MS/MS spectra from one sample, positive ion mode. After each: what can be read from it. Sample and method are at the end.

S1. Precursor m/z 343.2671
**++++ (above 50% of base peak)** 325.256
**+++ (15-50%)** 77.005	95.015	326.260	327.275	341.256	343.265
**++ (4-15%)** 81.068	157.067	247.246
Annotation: Formula candidates: C20H39O2S+ (score 0.11, explains 39%). Mass differences fit H2O to 325.256. RT = 4.5 min

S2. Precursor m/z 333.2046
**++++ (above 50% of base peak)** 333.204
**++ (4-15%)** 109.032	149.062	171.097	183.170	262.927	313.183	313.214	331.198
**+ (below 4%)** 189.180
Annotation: Tentative composition C20H29O4+. A better scan would help confirm this. RT = 4.5 min

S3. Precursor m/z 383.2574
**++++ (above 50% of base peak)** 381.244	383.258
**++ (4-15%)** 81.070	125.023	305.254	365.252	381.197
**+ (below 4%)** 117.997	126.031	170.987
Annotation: Tentative composition C25H35O3+. RT = 4.5 min

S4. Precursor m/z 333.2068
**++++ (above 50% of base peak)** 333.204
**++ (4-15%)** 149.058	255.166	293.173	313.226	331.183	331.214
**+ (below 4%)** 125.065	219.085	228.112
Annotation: Tentative composition C20H29O4+. RT = 4.5 min

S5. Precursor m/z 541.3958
**++++ (above 50% of base peak)** 117.091 [C6H13O2+]
**+++ (15-50%)** 175.134 [C9H19O3+]	176.134	233.175 [C12H25O4+]
**++ (4-15%)** 115.070	117.062	118.092	135.105	510.109	539.221
Annotation: [M+H]+ of C27H56O10, probably PPG (9), CC(O)COC(C)COC(C)COC(C)COC(C)COC(C)COC(C)COC(C)COC(C)CO. Class: Organooxygen compounds. RT = 4.5 min.
Structure candidates for C27H56O10 [M+H]+, most likely first: 0.83 PPG (9), CC(O)COC(C)COC(C)COC(C)COC(C)COC(C)COC(C)COC(C)COC(C)CO; 0.17 other

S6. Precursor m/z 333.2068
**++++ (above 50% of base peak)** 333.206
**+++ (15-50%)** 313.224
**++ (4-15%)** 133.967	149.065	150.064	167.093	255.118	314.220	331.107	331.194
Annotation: Tentative composition C20H29O4+. RT = 4.5 min

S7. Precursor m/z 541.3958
**++++ (above 50% of base peak)** 117.091 [C6H13O2+]	175.135
**+++ (15-50%)** 233.176 [C12H25O4+]	541.397 [C27H57O10+ (precursor)]
**++ (4-15%)** 115.080	118.094	176.136	251.182	349.258 [C18H37O6+]	367.265
Annotation: [M+H]+ of C27H56O10, probably PPG (9), CC(O)COC(C)COC(C)COC(C)COC(C)COC(C)COC(C)COC(C)COC(C)CO. A better scan would help confirm this. RT = 4.6 min.
Structure candidates for C27H56O10 [M+H]+, most likely first: 0.79 PPG (9), CC(O)COC(C)COC(C)COC(C)COC(C)COC(C)COC(C)COC(C)COC(C)CO; 0.21 other

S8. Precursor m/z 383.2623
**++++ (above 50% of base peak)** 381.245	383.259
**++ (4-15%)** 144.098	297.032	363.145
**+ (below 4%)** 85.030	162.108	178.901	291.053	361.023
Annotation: Formula candidates: C22H39O3S+ (score 0.09, explains 33%). RT = 4.6 min

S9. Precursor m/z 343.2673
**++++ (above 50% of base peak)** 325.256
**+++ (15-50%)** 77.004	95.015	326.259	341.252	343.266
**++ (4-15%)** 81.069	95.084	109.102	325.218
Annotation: Formula candidates: C20H39O2S+ (score 0.14, explains 63%). Mass differences fit H2O to 325.256. By mass alone: 109.102 C8H13+. RT = 4.6 min

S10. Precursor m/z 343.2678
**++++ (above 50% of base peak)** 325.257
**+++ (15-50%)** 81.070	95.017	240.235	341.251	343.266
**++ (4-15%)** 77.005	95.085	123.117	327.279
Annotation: Formula candidates: C20H39O2S+ (score 0.09, explains 70%). Mass differences fit H2O to 325.257. By mass alone: 123.117 C9H15+, 95.085 C7H11+, 81.070 C6H9+. RT = 4.6 min

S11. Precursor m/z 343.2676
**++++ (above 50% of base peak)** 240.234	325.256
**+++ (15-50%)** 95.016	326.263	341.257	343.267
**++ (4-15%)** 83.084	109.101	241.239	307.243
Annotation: Tentative composition C19H36NO4+. What was isolated is the M+1 isotope of that ion. RT = 4.6 min

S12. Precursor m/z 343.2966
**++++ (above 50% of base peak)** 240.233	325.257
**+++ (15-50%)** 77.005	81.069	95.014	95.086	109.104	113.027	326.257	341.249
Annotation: Tentative composition C19H39N2O3+. RT = 4.6 min

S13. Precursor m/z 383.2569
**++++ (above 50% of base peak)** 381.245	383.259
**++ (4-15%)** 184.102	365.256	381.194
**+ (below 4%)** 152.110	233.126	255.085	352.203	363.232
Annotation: Formula candidates: C25H35O3+ (score 0.10, explains 31%). RT = 4.6 min

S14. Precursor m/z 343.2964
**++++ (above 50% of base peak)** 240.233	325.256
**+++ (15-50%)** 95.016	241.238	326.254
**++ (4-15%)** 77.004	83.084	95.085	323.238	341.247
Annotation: The ion is C19H39N2O3+. RT = 4.6 min

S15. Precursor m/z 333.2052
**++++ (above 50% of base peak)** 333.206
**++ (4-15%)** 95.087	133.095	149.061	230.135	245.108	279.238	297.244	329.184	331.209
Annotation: Tentative composition C20H29O4+. A better scan would help confirm this. RT = 4.6 min

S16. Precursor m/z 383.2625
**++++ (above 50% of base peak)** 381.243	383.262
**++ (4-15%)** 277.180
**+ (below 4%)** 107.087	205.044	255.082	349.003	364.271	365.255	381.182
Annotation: Formula candidates: C22H39O3S+ (score 0.09, explains 31%). RT = 4.6 min

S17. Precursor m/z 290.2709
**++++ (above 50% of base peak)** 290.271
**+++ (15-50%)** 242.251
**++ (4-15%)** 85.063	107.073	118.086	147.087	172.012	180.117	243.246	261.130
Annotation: Tentative composition C16H36NO3+. A better scan would help confirm this. RT = 4.6 min

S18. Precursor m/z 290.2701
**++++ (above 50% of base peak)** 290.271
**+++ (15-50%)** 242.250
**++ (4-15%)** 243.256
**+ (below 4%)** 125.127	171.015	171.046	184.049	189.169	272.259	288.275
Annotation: Tentative composition C16H36NO3+. RT = 4.7 min

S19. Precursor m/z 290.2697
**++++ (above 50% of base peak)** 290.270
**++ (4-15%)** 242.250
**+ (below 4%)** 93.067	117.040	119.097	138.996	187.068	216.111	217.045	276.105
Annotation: Tentative composition C16H36NO3+. RT = 4.7 min

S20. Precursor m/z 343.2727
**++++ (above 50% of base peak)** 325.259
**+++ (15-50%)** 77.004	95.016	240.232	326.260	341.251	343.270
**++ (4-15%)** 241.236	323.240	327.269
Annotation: No annotation. RT = 4.7 min

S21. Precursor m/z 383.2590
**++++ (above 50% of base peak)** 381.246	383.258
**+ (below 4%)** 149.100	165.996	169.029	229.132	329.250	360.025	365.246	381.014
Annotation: Tentative composition C25H35O3+. RT = 4.7 min

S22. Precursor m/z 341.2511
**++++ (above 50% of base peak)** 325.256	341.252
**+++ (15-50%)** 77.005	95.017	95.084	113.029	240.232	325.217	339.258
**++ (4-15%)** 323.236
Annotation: Tentative composition C20H37O2S+. A better scan would help confirm this. RT = 4.7 min

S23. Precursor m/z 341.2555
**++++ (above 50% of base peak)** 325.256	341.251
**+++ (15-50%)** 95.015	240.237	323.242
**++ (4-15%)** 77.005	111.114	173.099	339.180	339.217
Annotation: Not annotated. RT = 4.7 min

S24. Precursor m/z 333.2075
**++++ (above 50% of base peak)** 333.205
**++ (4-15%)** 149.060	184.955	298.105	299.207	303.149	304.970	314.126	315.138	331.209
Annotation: Tentative composition C20H29O4+. A better scan would help confirm this. RT = 4.8 min

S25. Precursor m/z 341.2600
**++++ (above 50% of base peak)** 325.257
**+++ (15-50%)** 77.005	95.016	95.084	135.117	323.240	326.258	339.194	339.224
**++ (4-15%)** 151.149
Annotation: By mass alone: 151.149 C11H19+, 135.117 C10H15+. RT = 4.8 min

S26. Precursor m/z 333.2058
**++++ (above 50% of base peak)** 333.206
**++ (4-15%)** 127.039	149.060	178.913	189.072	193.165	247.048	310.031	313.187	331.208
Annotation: Tentative composition C20H29O4+. RT = 4.8 min

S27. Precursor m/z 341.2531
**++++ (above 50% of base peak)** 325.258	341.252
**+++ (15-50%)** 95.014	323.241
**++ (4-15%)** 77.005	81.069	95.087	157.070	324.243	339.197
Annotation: Tentative composition C20H37O2S+. A better scan would help confirm this. RT = 4.8 min

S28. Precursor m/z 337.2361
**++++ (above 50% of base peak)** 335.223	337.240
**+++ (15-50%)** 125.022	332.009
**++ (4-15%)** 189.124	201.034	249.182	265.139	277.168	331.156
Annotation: Tentative composition C20H33O4+. A better scan would help confirm this. RT = 4.8 min

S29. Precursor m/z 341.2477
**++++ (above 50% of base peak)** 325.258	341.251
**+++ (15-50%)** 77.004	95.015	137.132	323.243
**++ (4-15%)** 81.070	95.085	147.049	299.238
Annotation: Tentative composition C23H33O2+. Some main peaks are unassigned, so the spectrum may be mixed. RT = 4.8 min

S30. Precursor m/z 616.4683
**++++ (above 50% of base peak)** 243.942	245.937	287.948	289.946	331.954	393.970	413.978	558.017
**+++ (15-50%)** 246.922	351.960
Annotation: Tentative composition C30H66NO11+. A better scan would help confirm this. Some main peaks are unassigned, so the spectrum may be mixed. RT = 4.8 min

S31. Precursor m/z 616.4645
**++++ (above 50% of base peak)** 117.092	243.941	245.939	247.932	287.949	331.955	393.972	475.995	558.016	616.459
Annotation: Tentative composition C30H66NO11+. Some main peaks are unassigned, so the spectrum may be mixed. RT = 4.9 min

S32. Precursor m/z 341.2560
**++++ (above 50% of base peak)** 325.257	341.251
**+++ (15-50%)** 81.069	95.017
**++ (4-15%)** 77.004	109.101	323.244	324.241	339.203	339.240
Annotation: Mass differences fit H2O to 323.244. By mass alone: 109.101 C8H13+. RT = 4.9 min

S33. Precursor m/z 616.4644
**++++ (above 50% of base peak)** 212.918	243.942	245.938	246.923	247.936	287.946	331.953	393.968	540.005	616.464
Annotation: The ion is C30H66NO11+. A better scan would help confirm this. Some main peaks are unassigned, so the spectrum may be mixed. RT = 4.9 min

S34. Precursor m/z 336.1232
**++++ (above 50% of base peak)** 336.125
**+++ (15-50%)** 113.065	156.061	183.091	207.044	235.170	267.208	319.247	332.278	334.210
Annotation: Tentative composition C18H19NNaO4+. This ion alone may not settle the call. RT = 4.9 min

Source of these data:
Acquired on: impact
Sample: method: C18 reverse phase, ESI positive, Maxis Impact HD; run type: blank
Dataset: Malawi Legume Study
Tags: Stool, metabolomics
